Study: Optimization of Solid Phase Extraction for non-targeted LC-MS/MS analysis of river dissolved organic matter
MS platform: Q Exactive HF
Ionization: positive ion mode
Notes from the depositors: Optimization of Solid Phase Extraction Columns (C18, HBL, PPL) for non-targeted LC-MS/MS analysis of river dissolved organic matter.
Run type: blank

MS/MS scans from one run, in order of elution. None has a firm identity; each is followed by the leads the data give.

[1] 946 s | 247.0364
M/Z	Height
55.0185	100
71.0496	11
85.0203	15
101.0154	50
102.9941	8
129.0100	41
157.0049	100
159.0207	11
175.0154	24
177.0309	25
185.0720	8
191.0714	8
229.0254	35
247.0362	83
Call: Reads as calcium adduct ion (CaC7H13NO6+).

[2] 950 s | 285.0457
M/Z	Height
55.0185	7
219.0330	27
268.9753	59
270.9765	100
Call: Reads as inorganic or metal-containing ion.

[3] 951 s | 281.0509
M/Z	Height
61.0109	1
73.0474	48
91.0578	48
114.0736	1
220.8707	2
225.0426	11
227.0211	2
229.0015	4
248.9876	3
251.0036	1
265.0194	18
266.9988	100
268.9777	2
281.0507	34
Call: Reads as siloxane background ion.

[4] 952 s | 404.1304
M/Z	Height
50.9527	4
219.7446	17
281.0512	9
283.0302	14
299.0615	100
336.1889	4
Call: Reads as siloxane background ion.

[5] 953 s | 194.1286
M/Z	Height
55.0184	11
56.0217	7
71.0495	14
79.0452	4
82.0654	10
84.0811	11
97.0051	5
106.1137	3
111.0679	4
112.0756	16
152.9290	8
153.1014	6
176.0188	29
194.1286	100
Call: The ion is C10H16N3O+. A better scan would help confirm this.

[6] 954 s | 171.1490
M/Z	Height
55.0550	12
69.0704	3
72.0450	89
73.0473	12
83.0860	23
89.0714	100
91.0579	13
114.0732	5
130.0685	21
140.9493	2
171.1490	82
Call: Ion C9H19N2O+, likely [M+H]+ of C9H18N2O; structure open.
Possible structures for C9H18N2O [M+H]+ (probability): 3-Cyclohexyl-1,1-dimethylurea, CN(C)C(=O)NC1CCCCC1 0.14 | something else 0.86

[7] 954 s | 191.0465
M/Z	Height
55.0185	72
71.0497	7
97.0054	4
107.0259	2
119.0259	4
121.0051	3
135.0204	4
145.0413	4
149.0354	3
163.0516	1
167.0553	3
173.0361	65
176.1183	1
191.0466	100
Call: Mass differences fit H2O to 173.0361. Ion formula probably C7H12O4P+.

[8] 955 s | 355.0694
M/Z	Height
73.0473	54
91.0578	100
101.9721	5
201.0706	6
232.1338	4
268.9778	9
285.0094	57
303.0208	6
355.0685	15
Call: Reads as siloxane background ion.

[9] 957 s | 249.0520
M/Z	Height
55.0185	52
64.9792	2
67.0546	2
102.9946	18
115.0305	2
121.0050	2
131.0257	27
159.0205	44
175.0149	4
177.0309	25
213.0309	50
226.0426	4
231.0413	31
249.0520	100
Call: Mass differences fit H2O to 231.0413, 2 H2O to 213.0309, C6H10O4 to 102.9946. Ion formula probably C9H14O6P+.
Possible structures for C9H15O7P [M+H-H2O]+ (probability): 3-[bis(2-carboxyethyl)phosphoryl]propanoic acid, O=C(O)CCP(=O)(CCC(=O)O)CCC(=O)O 0.30 | something else 0.70

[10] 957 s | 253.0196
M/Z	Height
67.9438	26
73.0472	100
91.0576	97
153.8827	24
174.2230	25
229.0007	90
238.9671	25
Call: Reads as iron adduct ion (FeC7H17O4S+). A better scan would help confirm this.

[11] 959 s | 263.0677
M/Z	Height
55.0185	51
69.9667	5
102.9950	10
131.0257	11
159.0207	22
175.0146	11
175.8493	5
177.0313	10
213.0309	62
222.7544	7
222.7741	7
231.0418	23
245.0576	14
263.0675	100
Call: Mass differences fit H2O to 245.0576, CH4O to 231.0418, C5H8O4 to 131.0257. By mass alone: 55.0185 C3H3O+. Tentative formulas, best first: C10H16O6P+ (score 0.88, explains 74%). The first would be C10H15O6P as [M+H]+. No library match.
